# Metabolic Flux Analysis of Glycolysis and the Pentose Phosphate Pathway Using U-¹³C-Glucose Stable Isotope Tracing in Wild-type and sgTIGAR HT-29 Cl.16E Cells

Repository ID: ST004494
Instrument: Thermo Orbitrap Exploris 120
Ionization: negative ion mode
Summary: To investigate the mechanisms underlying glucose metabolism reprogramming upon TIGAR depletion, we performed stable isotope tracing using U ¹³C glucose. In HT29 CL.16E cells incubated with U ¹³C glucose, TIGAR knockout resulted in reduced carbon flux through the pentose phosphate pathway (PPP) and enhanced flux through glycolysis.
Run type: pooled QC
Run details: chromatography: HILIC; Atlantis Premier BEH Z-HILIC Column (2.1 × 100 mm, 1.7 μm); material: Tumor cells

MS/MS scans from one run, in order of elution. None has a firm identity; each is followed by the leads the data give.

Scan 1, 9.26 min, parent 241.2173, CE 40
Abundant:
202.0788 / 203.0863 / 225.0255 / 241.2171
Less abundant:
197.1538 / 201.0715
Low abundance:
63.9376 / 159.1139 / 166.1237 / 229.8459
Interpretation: The ion is C15H29O2-. Much of the strong signal is not assigned to this ion. The spectrum may be mixed.

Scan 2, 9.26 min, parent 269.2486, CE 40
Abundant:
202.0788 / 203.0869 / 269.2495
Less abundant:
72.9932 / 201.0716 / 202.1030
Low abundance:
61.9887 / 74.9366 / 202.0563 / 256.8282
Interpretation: Ion formula probably C17H33O2-. Much of the strong signal is not assigned to this ion.

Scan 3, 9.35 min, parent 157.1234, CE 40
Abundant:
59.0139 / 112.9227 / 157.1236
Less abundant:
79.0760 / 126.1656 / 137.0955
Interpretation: C9H17O2-; most likely C9H18O2 as [M-H]-. No structure assigned.

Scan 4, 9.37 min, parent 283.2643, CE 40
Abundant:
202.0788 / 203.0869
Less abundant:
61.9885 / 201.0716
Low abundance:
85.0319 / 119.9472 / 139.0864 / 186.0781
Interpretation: The ion is C18H35O2-. Much of the strong signal is not assigned to this ion.

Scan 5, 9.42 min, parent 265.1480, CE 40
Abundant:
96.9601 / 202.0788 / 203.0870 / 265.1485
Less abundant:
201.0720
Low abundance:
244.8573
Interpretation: The ion is C12H25O4S-. Much of the strong signal is not assigned to this ion.

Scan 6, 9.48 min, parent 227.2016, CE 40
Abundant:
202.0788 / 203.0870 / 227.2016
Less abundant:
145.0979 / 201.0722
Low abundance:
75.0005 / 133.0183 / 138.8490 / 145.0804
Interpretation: The ion is C14H27O2-. Much of the strong signal is not assigned to this ion.

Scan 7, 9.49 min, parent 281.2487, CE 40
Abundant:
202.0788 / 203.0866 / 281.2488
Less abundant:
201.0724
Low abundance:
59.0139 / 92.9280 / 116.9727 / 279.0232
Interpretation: The ion is C18H33O2-. Much of the strong signal is not assigned to this ion.

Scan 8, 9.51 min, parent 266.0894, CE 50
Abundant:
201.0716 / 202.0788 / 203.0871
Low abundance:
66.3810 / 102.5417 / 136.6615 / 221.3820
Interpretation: Ion formula probably C10H12N5O4-. Much of the strong signal is not assigned to this ion.

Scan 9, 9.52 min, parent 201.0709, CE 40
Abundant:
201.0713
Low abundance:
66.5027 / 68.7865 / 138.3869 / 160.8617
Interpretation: Ion formula probably C16H9-. May be an in-source fragment.

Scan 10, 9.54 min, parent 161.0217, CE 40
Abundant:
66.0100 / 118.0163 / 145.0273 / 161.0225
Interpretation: C5HN6O-; most likely C5H2N6O as [M-H]-. No structure assigned. (p = 0.78)

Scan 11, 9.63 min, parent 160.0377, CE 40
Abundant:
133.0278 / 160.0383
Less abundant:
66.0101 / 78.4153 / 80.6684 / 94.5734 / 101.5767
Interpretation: C5H2N7-; most likely C5H3N7 as [M-H]-. No structure assigned. A better scan would help confirm this. (p = 0.79).
Candidates for C5H3N7 [M-H]-, with the chance of each: N#Cc1nnc2ncnn2c1N 0.22; 8-diazopurin-6-amine, [N-]=[N+]=C1N=c2ncnc(N)c2=N1 0.06; c1nc2nnc3[nH]cnc3n2n1 0.04; other 0.68

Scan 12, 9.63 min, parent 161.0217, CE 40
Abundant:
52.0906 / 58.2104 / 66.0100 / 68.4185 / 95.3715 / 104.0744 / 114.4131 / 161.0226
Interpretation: Ion formula probably C5HN6O-. A better scan would help confirm this. Much of the strong signal is not assigned to this ion.

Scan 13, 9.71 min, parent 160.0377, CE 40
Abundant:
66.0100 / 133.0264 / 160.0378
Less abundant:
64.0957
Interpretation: C5H2N7-; most likely C5H3N7 as [M-H]-. No structure assigned. (p = 0.85).
Candidates for C5H3N7 [M-H]-, with the chance of each: N#Cc1nnc2ncnn2c1N 0.27; 8-diazopurin-6-amine, [N-]=[N+]=C1N=c2ncnc(N)c2=N1 0.07; c1nc2nnc3[nH]cnc3n2n1 0.04; other 0.62

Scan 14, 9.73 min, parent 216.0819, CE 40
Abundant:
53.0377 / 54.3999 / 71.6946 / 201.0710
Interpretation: Ion formula probably C16H10N-. A better scan would help confirm this. Much of the strong signal is not assigned to this ion.

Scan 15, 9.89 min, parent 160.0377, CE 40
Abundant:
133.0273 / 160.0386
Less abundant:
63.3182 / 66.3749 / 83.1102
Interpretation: C5H2N7-; most likely C5H3N7 as [M-H]-. No structure assigned. A better scan would help confirm this. (p = 0.92).
Candidates for C5H3N7 [M-H]-, with the chance of each: N#CNc1nc(N)nc(C#N)n1 (in silico) 0.11; [4-(cyanoamino)-1,3,5-triazin-2-yl]cyanamide, N#CNc1ncnc(NC#N)n1 0.06; N#Cc1nnc2ncnn2c1N 0.04; N#Cc1nc(-n2cnnc2)n[nH]1 (in silico) 0.03; other 0.76

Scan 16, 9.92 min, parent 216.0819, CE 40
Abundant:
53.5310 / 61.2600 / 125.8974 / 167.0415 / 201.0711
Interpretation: Ion formula probably C16H10N-. Much of the strong signal is not assigned to this ion.

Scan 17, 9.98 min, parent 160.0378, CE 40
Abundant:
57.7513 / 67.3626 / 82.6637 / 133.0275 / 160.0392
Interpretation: C5H2N7-; most likely C5H3N7 as [M-H]-. No structure assigned. A better scan would help confirm this. (p = 0.92).
Candidates for C5H3N7 [M-H]-, with the chance of each: N#CNc1nc(N)nc(C#N)n1 (in silico) 0.11; [4-(cyanoamino)-1,3,5-triazin-2-yl]cyanamide, N#CNc1ncnc(NC#N)n1 0.06; N#Cc1nnc2ncnn2c1N 0.04; N#Cc1nc(-n2cnnc2)n[nH]1 (in silico) 0.03; other 0.76

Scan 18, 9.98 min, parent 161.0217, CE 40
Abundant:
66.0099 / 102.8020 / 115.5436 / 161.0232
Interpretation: Ion formula probably C5HN6O-. A better scan would help confirm this.

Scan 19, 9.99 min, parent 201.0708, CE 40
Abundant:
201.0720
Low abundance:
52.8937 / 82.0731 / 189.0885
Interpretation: Ion formula probably C16H9-. May be an in-source fragment.

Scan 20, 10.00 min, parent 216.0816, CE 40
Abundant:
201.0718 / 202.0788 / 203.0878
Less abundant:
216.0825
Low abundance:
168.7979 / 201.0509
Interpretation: C16H10N-; most likely C16H11N as [M-H]-. No structure assigned.
